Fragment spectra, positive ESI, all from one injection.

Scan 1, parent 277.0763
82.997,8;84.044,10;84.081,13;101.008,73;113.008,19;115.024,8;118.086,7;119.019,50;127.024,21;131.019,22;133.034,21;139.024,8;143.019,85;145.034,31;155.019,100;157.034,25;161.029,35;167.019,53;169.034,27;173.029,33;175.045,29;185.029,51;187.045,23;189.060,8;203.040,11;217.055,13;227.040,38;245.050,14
Mass differences fit CH4O to 245.050, C2H4O2 to 217.055, C5H8O4 to 145.034, C6H10O4 to 131.019. Low-mass fragments fit 84.081 C5H10N+, 84.044 C4H6NO+. Eluted at 0.3 min.

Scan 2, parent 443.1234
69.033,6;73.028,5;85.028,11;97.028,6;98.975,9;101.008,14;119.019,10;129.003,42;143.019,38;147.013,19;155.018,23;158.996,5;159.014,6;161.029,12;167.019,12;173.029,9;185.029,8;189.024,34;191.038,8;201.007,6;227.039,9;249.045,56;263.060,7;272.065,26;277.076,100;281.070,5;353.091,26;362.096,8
Mass differences fit C12H20O10 to 119.019. Low-mass fragments fit 97.028 C5H5O2+, 85.028 C4H5O2+, 73.028 C3H5O2+, 69.033 C4H5O+. Eluted at 0.4 min.

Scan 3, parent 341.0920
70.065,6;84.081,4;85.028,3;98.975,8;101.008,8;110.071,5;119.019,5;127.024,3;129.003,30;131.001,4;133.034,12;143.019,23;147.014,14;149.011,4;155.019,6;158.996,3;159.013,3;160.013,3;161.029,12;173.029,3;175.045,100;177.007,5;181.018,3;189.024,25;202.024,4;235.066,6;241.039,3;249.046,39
Mass differences fit C6H12O6 to 161.029. Low-mass fragments fit 110.071 C5H8N3+, 70.065 C4H8N+. Eluted at 0.4 min.

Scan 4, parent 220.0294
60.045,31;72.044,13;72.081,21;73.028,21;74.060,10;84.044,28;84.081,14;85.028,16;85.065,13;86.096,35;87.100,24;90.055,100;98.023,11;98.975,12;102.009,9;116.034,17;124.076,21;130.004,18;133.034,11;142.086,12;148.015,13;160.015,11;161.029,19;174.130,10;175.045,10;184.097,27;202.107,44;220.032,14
Low-mass fragments fit 60.045 C2H6NO+. Eluted at 0.4 min.

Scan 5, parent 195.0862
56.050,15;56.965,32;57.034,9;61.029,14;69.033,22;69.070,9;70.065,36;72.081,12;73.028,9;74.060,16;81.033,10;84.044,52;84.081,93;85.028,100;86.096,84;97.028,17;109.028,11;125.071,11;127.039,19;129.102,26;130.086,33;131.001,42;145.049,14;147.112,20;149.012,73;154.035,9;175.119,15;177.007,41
Low-mass fragments fit 130.086 C6H12NO2+, 125.071 C6H9N2O+, 84.081 C5H10N+, 84.044 C4H6NO+, 74.060 C3H8NO+, 73.028 C3H5O2+, 72.081 C4H10N+, 70.065 C4H8N+, 61.029 C2H5O2+, 57.034 C3H5O+, 56.050 C3H6N+. Often a marker: 84.081 (lysine or pipecolate immonium), 84.044 (glutamate or glutamine fragment), 70.065 (proline immonium); isomers are possible. Eluted at 0.4 min.

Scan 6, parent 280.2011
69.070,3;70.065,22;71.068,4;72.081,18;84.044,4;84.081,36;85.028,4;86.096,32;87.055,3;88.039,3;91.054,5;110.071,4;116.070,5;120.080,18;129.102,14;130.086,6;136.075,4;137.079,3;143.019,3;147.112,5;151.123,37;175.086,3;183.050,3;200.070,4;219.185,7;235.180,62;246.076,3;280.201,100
Best ion formula, uncertain: C15H26N3O2+. (p = 0.61). Eluted at 0.6 min.
Assigned peaks: 69.070 = C5H9+; 70.065 = C4H8N+; 72.081 = C4H10N+; 84.044 = C4H6NO+; 84.081 = C5H10N+; 85.028 = C4H5O2+; 86.096 = C5H12N+; 87.055 = C3H7N2O+; 88.039 = C3H6NO2+; 91.054 = C7H7+; 110.071 = C5H8N3+; 116.070 = C5H10NO2+; 120.080 = C8H10N+; 129.102 = C6H13N2O+; 130.086 = C6H12NO2+; 136.075 = C8H10NO+; 147.112 = C6H15N2O2+; 151.123 = C9H15N2+; 219.185 = C14H23N2+ (CH3NO2 lost); 235.180 = C14H23N2O+ (CH3NO lost); 280.201 = precursor

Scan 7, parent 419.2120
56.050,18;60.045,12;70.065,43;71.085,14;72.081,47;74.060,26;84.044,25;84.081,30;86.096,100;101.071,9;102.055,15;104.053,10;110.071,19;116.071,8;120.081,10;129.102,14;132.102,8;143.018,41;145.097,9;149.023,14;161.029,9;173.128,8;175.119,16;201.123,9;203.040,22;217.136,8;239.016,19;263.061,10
Ion C17H31N4O8+, likely [M+H]+ of C17H30N4O8; structure open. This scan alone may not settle the call. (p = 0.77). Eluted at 0.6 min.
Assigned peaks: 56.050 = C3H6N+; 60.045 = C2H6NO+; 70.065 = C4H8N+; 71.085 = C5H11+; 72.081 = C4H10N+; 74.060 = C3H8NO+; 84.044 = C4H6NO+; 84.081 = C5H10N+; 86.096 = C5H12N+; 101.071 = C4H9N2O+; 102.055 = C4H8NO2+; 110.071 = C5H8N3+; 116.071 = C5H10NO2+; 120.081 = C8H10N+; 129.102 = C6H13N2O+; 132.102 = C6H14NO2+; 143.018 = C2H7O7+; 145.097 = C6H13N2O2+; 149.023 = C8H5O3+; 173.128 = C8H17N2O2+; 175.119 = C6H15N4O2+; 201.123 = C9H17N2O3+; 203.040 = C5H7N4O5+; 263.061 = C7H11N4O7+

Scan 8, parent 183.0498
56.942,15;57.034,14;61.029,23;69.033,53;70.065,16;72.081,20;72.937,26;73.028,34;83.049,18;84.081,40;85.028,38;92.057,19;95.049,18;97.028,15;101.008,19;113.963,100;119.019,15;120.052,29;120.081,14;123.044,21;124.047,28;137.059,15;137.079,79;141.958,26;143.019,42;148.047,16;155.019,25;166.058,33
Mass differences fit C2H4 to 155.019. Low-mass fragments fit 73.028 C3H5O2+, 61.029 C2H5O2+. Eluted at 0.6 min.

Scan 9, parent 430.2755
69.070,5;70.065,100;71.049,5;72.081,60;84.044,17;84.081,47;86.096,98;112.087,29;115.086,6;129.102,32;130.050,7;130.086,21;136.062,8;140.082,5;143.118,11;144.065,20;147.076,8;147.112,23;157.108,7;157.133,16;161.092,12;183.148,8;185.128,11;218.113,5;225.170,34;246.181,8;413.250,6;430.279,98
Ion C18H36N7O5+, likely [M+H]+ of C18H35N7O5; structure open. Likely class: Polypeptides. This scan alone may not settle the call. (p = 0.90). Eluted at 0.8 min.
Assigned peaks: 69.070 = C5H9+; 70.065 = C4H8N+; 71.049 = C4H7O+; 72.081 = C4H10N+; 84.044 = C4H6NO+; 84.081 = C5H10N+; 86.096 = C5H12N+; 112.087 = C5H10N3+; 115.086 = C5H11N2O+; 129.102 = C6H13N2O+; 130.050 = C5H8NO3+; 130.086 = C6H12NO2+; 136.062 = C5H6N5+; 140.082 = C6H10N3O+; 143.118 = C7H15N2O+; 144.065 = C6H10NO3+; 147.076 = C5H11N2O3+; 147.112 = C6H15N2O2+; 157.108 = C6H13N4O+; 157.133 = C8H17N2O+; 161.092 = C6H13N2O3+; 183.148 = C10H19N2O+; 185.128 = C9H17N2O2+; 218.113 = C8H16N3O4+; 225.170 = C11H21N4O+; 246.181 = C11H24N3O3+; 413.250 = C18H33N6O5+ (NH3 lost); 430.279 = precursor

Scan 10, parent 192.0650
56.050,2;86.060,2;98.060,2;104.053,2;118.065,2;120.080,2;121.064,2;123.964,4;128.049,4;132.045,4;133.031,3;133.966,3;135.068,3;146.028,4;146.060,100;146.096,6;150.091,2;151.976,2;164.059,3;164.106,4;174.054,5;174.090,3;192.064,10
Ion C10H10NO3+, likely [M+H]+ of C10H9NO3; structure open. (p = 0.81). Eluted at 0.9 min.
Candidates for C10H9NO3 [M+H]+, with the chance of each: (2-oxo-2,3-dihydro-1H-indol-3-yl)acetic acid, O=C(O)CC1C(O)=Nc2ccccc21, p=45%; 5-hydroxyindole-3-acetic acid, O=C(O)Cc1c[nH]c2ccc(O)cc12, p=10%; something else, p=45%
Assigned peaks: 146.060 = C9H8NO+ (CH2O2 lost); 174.054 = C10H8NO2+ (H2O lost); 192.064 = precursor

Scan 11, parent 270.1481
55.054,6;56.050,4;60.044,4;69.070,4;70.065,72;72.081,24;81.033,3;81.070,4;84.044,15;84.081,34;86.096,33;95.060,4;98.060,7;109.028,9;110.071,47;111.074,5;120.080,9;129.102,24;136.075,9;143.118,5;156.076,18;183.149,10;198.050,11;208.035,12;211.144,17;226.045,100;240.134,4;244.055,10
Best ion formula, uncertain: C17H20NO2+. The call may need more than this one scan. Eluted at 1.2 min.

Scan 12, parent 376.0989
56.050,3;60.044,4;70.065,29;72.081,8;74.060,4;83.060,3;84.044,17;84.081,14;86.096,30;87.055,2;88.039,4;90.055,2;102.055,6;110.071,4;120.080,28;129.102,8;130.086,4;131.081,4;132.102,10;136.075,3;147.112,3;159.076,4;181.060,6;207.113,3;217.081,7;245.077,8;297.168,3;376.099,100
Low-mass fragments fit 159.076 C6H11N2O3+, 147.112 C6H15N2O2+, 136.075 C8H10NO+, 132.102 C6H14NO2+, 131.081 C5H11N2O2+, 130.086 C6H12NO2+, 129.102 C6H13N2O+, 120.080 C8H10N+, 110.071 C5H8N3+, 102.055 C4H8NO2+, 90.055 C3H8NO2+, 88.039 C3H6NO2+, 87.055 C3H7N2O+, 86.096 C5H12N+, 84.081 C5H10N+, 84.044 C4H6NO+, 83.060 C4H7N2+, 74.060 C3H8NO+, 72.081 C4H10N+, 70.065 C4H8N+, 60.044 C2H6NO+, 56.050 C3H6N+. Often a marker: 120.080 (phenylalanine immonium), 86.096 (leucine or isoleucine immonium), 84.081 (lysine or pipecolate immonium); isomers are possible. Tentative formulas, best first: C14H22N3O5S2+, score 0.15. Eluted at 1.2 min.

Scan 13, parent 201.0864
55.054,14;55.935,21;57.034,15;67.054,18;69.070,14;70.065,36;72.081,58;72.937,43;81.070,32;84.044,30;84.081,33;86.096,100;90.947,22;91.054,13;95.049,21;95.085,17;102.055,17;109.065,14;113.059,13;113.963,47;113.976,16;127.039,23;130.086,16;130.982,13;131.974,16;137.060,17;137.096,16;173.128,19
Best ion formula, uncertain: C8H13N2O4+. (p = 0.55). Eluted at 1.3 min.
Assigned peaks: 55.054 = C4H7+; 57.034 = C3H5O+; 67.054 = C5H7+; 69.070 = C5H9+; 70.065 = C4H8N+; 72.081 = C4H10N+; 81.070 = C6H9+; 84.044 = C4H6NO+; 84.081 = C5H10N+; 86.096 = C5H12N+; 91.054 = C7H7+; 95.049 = C6H7O+; 95.085 = C7H11+; 102.055 = C4H8NO2+ (C4H5NO2 lost); 109.065 = C7H9O+ (CH4N2O3 lost); 113.059 = C6H9O2+ (C2H4N2O2 lost); 127.039 = C6H7O3+ (C2H6N2O lost); 130.086 = C6H12NO2+ (C2HNO2 lost)

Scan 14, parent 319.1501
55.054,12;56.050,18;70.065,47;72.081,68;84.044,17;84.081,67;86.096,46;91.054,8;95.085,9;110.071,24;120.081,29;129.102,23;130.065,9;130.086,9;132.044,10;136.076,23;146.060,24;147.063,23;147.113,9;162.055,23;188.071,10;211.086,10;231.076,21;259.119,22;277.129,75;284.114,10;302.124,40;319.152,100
Mass differences fit NH3 to 302.124, H2O + NH3 to 284.114. Tentative formulas, best first: C14H19N6O3+, score 0.59. The first would be C14H18N6O3 as [M+H]+. If C14H19N6O3+: main product ions: 302.124 C14H16N5O3+, 284.114 C14H14N5O2+, 277.129 C13H17N4O3+, 259.119 C13H15N4O2+, 231.076 C12H11N2O3+, 188.071 C11H10NO2+, 162.055 C9H8NO2+, 147.113 C6H15N2O2+, 146.060 C9H8NO+, 136.076 C8H10NO+, 132.044 C8H6NO+, 130.086 C6H12NO2+, 130.065 C9H8N+, 129.102 C6H13N2O+, 120.081 C8H10N+, 110.071 C5H8N3+, 95.085 C7H11+, 91.054 C7H7+, 86.096 C5H12N+, 84.081 C5H10N+, 84.044 C4H6NO+, 72.081 C4H10N+, 70.065 C4H8N+, 56.050 C3H6N+, 55.054 C4H7+. Eluted at 1.8 min.

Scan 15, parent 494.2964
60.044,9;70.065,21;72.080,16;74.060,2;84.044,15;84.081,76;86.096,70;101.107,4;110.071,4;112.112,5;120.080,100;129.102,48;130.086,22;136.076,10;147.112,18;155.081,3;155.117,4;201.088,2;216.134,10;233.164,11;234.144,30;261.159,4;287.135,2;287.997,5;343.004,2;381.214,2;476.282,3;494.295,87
Tentative formulas, best first: C24H40N5O6+, score 0.59. The first would be C24H39N5O6 as [M+H]+. If C24H40N5O6+: assigned ions: 261.159 C15H21N2O2+, 234.144 C9H20N3O4+, 233.164 C14H21N2O+, 216.134 C9H18N3O3+, 147.112 C6H15N2O2+, 136.076 C8H10NO+, 130.086 C6H12NO2+, 129.102 C6H13N2O+, 120.080 C8H10N+, 112.112 C7H14N+, 86.096 C5H12N+, 84.081 C5H10N+, 84.044 C4H6NO+, 72.080 C4H10N+, 70.065 C4H8N+, 60.044 C2H6NO+. Eluted at 1.9 min.

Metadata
Sample origin: Mus musculus
Mass spectrometer: Q Exactive
Method: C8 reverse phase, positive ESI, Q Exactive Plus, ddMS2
Material: stomach tissue
Dataset: Mice GIMap Stomach Positive
Repository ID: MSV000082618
